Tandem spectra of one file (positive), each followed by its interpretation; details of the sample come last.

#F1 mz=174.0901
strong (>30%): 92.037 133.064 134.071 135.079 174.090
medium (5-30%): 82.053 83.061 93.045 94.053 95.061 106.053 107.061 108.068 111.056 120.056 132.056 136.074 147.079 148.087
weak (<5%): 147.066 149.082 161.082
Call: Fragments with one fitting formula: 134.071 C7H8N3+, 132.056 C7H6N3+, 107.061 C6H7N2+, 95.061 C5H7N2+. Elutes at 438 s.

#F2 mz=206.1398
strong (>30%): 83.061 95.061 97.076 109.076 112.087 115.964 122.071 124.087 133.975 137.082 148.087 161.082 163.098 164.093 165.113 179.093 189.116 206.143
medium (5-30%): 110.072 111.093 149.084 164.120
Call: Mass differences fit C3H6 to 164.093, C2H7N to 161.082. Fragments with one fitting formula: 161.082 C8H9N4+, 148.087 C8H10N3+, 122.071 C6H8N3+, 109.076 C6H9N2+, 97.076 C5H9N2+, 95.061 C5H7N2+, 83.061 C4H7N2+. Elutes at 438 s.

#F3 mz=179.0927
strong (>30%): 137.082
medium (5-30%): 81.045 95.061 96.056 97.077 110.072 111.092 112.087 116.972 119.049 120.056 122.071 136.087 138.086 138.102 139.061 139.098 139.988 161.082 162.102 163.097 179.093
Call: Likely formula C8H10N4O ([M+H]+, ion C8H11N4O+). (p = 0.83). Elutes at 442 s.
Assigned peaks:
- 81.045 C4H5N2+
- 95.061 C5H7N2+
- 96.056 C4H6N3+
- 97.077 C5H9N2+
- 110.072 C5H8N3+
- 111.092 C6H11N2+
- 112.087 C5H10N3+
- 120.056 C6H6N3+
- 122.071 C6H8N3+
- 136.087 C7H10N3+
- 137.082 C6H9N4+
- 139.061 C5H7N4O+
- 161.082 C8H9N4+
- 179.093 C8H11N4O+ (precursor)

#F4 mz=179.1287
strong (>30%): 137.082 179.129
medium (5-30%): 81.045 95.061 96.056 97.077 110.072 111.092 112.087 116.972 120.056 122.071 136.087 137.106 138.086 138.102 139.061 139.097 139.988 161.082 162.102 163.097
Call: Ion formula C9H15N4+; adduct and structure open. This scan alone may not settle the call. (p = 0.97). Elutes at 443 s.
Assigned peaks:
- 81.045 C4H5N2+
- 95.061 C5H7N2+
- 96.056 C4H6N3+
- 97.077 C5H9N2+
- 110.072 C5H8N3+
- 111.092 C6H11N2+
- 112.087 C5H10N3+
- 120.056 C6H6N3+
- 122.071 C6H8N3+
- 136.087 C7H10N3+
- 137.082 C6H9N4+
- 138.102 C7H12N3+
- 139.097 C6H11N4+
- 162.102 C9H12N3+
- 163.097 C8H11N4+
- 179.129 C9H15N4+ (precursor)

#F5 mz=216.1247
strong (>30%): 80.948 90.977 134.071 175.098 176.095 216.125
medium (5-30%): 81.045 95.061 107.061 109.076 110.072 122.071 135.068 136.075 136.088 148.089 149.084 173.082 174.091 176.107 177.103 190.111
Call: Ion formula C11H14N5+; adduct and structure open. This scan alone may not settle the call. Elutes at 445 s.

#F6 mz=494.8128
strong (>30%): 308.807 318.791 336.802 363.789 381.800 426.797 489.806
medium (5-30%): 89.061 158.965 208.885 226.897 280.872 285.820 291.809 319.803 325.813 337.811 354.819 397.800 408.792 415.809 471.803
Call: Likely inorganic or metal-containing ion. (p = 0.80). Elutes at 447 s.

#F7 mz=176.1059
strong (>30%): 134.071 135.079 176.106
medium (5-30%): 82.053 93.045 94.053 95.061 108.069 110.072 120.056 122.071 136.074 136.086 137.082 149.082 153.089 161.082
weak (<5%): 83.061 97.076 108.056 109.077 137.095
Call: Tentative composition C11H14NO+. This scan alone may not settle the call. Elutes at 450 s.

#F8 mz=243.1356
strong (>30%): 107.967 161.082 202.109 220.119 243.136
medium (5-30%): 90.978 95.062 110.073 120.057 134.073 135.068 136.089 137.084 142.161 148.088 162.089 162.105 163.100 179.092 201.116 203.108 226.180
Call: Ion formula C12H15N6+; adduct and structure open. This ion alone may not settle the call. Elutes at 453 s.

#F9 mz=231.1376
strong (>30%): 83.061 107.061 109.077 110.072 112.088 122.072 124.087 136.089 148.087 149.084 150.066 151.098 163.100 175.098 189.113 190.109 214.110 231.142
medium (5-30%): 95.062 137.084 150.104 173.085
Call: Mass differences fit NH3 to 214.110. Fragments with one fitting formula: 124.087 C6H10N3+, 109.077 C6H9N2+, 83.061 C4H7N2+. Elutes at 455 s.

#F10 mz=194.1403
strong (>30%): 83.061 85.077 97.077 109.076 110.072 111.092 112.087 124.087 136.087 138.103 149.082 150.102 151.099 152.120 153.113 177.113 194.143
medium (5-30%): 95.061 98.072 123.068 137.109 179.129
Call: Formula candidates: C9H16N5+ (score 0.89, explains 83%). Top candidate: [M+H]+ of C9H15N5. Assuming C9H16N5+: assigned ions: 153.113 C7H13N4+, 150.102 C8H12N3+, 149.082 C7H9N4+, 138.103 C7H12N3+, 136.087 C7H10N3+, 124.087 C6H10N3+, 112.087 C5H10N3+, 111.092 C6H11N2+, 110.072 C5H8N3+, 109.076 C6H9N2+, 98.072 C4H8N3+, 97.077 C5H9N2+, 95.061 C5H7N2+, 85.077 C4H9N2+, 83.061 C4H7N2+. Mass differences fit NH3 to 177.113, C2H7N to 149.082. Elutes at 457 s.

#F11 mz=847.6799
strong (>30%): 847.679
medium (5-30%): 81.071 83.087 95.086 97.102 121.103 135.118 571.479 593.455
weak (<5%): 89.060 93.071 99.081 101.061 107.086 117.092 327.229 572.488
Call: Likely formula C55H90O6 ([M+H]+, ion C55H91O6+). (p = 0.77). Elutes at 459 s.
Assigned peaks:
- 83.087 C6H11+
- 95.086 C7H11+
- 97.102 C7H13+
- 99.081 C6H11O+
- 107.086 C8H11+
- 135.118 C10H15+
- 593.455 C39H61O4+
- 847.679 C55H91O6+ (precursor)

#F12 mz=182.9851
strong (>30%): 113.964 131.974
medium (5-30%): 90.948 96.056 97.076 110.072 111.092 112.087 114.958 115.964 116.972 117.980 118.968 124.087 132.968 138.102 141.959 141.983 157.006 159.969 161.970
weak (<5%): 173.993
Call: Likely inorganic or metal-containing ion. (p = 0.80). Elutes at 462 s.

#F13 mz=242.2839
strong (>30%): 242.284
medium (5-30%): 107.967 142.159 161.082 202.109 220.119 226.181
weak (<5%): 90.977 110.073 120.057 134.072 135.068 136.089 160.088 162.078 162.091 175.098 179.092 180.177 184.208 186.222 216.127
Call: Tentative composition C16H36N+. Elutes at 463 s.

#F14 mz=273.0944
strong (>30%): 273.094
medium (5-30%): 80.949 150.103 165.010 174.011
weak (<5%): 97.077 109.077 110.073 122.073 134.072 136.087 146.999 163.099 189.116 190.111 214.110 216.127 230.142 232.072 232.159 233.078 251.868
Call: Fragments with one fitting formula: 150.103 C8H12N3+. Elutes at 463 s.

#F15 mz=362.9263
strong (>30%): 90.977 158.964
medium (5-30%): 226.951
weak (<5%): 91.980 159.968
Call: Reads as salt cluster ion (C5H5O10Na6+). (p = 0.94). Elutes at 464 s.

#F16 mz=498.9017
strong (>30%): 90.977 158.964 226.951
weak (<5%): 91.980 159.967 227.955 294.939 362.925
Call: Reads as salt cluster ion (C7H3O10F6Na6+). (p = 0.96). Elutes at 465 s.

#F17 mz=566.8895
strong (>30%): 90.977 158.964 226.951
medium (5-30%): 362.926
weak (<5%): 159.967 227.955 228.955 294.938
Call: Likely inorganic or metal-containing ion. (p = 0.80). Elutes at 465 s.

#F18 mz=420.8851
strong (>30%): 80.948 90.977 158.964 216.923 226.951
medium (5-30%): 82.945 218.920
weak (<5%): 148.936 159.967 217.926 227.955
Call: Likely inorganic or metal-containing ion. (p = 0.80). Elutes at 465 s.

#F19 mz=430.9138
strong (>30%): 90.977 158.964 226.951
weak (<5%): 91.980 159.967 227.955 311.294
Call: Reads as salt cluster ion (C6H6O12Na7+). (p = 0.84). Elutes at 466 s.

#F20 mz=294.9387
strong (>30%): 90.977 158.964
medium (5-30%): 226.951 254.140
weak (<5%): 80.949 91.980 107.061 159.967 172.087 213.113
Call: Likely inorganic or metal-containing ion. (p = 0.80). Elutes at 466 s.

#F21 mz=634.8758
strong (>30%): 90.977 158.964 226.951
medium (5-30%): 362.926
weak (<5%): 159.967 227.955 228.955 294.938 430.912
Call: Likely inorganic or metal-containing ion. (p = 0.80). Elutes at 466 s.

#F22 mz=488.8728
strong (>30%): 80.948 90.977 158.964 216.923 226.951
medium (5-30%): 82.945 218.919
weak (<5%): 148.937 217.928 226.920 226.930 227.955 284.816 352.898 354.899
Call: Likely inorganic or metal-containing ion. (p = 0.80). Elutes at 466 s.

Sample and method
Listed for the study as a whole: Homo sapiens, environmental samples
MS platform: Orbitrap (Q-Exactive)
Preparation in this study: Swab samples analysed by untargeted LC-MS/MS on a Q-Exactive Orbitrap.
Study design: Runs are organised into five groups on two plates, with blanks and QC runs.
Material: swab
